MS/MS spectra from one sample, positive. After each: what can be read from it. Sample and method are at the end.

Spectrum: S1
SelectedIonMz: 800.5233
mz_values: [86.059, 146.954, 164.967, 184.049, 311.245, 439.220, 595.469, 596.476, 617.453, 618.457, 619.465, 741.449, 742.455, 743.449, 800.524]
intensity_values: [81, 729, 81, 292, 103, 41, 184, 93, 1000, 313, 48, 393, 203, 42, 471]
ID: Tentative composition C44H76NNaO8P+. Estimated probability 0.71. Eluted at 4.9 min.
Assigned peaks: 596.476 C33H68NNaO4P+ | 741.449 C41H67NaO8P+ (loss of C3H9N) | 742.455 C41H68NaO8P+• | 800.524 C44H76NNaO8P+ precursor

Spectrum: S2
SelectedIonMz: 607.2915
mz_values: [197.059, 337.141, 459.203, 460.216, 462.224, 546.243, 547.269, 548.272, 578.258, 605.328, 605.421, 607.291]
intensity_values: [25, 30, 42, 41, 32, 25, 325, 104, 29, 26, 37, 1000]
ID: Tentative composition C36H39N4O5+. This scan alone may not settle the call. Estimated probability 0.68. Eluted at 5.0 min.
Assigned peaks: 197.059 C13H9O2+ | 459.203 C26H27N4O4+ | 460.216 C31H28N2O2+• | 547.269 C34H35N4O3+ (loss of C2H4O2) | 607.291 C36H39N4O5+ precursor

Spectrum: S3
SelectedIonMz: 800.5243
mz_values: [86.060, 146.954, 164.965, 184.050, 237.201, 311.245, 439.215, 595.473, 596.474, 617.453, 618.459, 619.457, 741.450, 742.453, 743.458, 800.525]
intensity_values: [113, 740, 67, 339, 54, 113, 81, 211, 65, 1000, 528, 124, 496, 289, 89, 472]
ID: Tentative composition C44H76NNaO8P+. Estimated probability 0.71. Eluted at 5.0 min.
Assigned peaks: 86.060 C4H8NO+ | 595.473 C39H63O4+ | 742.453 C41H68NaO8P+• | 800.525 C44H76NNaO8P+ precursor

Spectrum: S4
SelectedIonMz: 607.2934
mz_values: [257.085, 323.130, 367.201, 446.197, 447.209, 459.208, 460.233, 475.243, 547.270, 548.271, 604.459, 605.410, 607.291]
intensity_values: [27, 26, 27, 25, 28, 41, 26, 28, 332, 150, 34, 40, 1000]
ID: Tentative composition C36H39N4O5+. This scan alone may not settle the call. Estimated probability 0.71. Eluted at 5.0 min.
Assigned peaks: 323.130 C21H15N4+ | 367.201 C22H27N2O3+ | 446.197 C27H28NO5+ | 459.208 C31H27N2O2+ | 547.270 C34H35N4O3+ (loss of C2H4O2) | 607.291 C36H39N4O5+ precursor

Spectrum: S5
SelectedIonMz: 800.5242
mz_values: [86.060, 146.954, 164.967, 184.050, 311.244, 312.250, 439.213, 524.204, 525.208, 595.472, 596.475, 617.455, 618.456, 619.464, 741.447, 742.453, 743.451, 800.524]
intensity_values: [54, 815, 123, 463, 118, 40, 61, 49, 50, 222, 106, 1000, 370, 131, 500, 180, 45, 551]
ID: Tentative composition C44H76NNaO8P+. Estimated probability 0.71. Eluted at 5.0 min.
Assigned peaks: 86.060 C4H8NO+ | 741.447 C41H67NaO8P+ (loss of C3H9N) | 800.524 C44H76NNaO8P+ precursor

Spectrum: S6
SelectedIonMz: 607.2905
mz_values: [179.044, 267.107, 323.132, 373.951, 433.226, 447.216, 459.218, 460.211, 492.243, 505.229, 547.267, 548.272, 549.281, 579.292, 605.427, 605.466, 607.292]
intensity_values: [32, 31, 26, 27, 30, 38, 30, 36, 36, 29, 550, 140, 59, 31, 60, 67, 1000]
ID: Tentative composition C36H39N4O5+. This scan alone may not settle the call. Eluted at 5.0 min.

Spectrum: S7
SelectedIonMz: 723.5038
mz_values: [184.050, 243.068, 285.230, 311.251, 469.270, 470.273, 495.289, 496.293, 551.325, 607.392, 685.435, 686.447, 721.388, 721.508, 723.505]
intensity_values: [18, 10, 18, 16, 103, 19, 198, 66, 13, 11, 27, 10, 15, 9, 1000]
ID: Tentative composition C39H72NaO10+. This scan alone may not settle the call. Eluted at 5.1 min.

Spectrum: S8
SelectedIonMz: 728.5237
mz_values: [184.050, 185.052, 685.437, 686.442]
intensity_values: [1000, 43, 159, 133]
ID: Candidate ion formulas, none certain: C40H75NO8P+, score 0.40. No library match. Eluted at 5.4 min.

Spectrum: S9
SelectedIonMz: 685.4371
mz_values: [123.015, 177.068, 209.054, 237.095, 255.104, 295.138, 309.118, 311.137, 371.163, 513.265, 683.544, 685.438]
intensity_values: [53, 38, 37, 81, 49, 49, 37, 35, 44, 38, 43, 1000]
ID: The ion is C42H63NaO4P+. This ion alone may not settle the call. Eluted at 5.8 min.

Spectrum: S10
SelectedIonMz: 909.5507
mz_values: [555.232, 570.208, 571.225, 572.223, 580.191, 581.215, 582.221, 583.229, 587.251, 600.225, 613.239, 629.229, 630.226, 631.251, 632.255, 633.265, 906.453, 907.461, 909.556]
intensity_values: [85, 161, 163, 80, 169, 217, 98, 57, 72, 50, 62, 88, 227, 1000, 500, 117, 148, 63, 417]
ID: The ion is C55H74N4NaO6+. This ion alone may not settle the call. Eluted at 6.2 min.

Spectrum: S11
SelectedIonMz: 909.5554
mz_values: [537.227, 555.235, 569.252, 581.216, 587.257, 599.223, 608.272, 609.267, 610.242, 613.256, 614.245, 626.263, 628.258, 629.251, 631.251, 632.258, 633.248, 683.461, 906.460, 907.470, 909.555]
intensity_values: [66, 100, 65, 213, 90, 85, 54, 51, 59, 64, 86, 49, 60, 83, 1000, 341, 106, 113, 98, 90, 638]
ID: Tentative composition C55H74N4NaO6+. This ion alone may not settle the call. Estimated probability 0.72. Eluted at 6.3 min.
Assigned peaks: 555.235 C33H32N4NaO3+ | 569.252 C34H34N4NaO3+ | 581.216 C34H30N4NaO4+ | 608.272 C34H39N3NaO6+ | 609.267 C33H38N4NaO6+ | 613.256 C38H38NaO6+ | 626.263 C37H37N3NaO5+ | 631.251 C35H36N4NaO6+ | 909.555 C55H74N4NaO6+ precursor

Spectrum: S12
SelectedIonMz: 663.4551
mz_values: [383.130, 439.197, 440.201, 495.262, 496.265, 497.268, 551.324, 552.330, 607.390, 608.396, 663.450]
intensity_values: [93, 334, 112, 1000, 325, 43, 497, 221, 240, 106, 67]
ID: The ion is C42H64O4P+. This scan alone may not settle the call. Eluted at 6.6 min.

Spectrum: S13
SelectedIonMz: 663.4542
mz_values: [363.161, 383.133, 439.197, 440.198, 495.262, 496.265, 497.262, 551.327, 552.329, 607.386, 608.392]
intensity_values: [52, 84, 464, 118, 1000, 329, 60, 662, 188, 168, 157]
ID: The ion is C42H64O4P+. This scan alone may not settle the call. Eluted at 6.6 min.

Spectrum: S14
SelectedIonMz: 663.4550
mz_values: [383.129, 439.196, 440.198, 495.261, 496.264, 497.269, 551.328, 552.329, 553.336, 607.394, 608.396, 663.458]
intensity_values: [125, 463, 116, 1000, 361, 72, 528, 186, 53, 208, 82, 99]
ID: The ion is C42H64O4P+. This scan alone may not settle the call. Eluted at 7.0 min.

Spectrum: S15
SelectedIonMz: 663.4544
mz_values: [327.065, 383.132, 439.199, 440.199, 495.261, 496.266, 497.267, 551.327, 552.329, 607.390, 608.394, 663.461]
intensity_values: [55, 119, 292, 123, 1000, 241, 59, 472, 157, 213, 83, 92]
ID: The ion is C42H64O4P+. This scan alone may not settle the call. Eluted at 7.0 min.

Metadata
Species: Pseudo-nitzschia multistriata
MS platform: impact HD
This injection: material: cells (endometabolome)
Project: Pseudo-nitzschia multistriata
Repository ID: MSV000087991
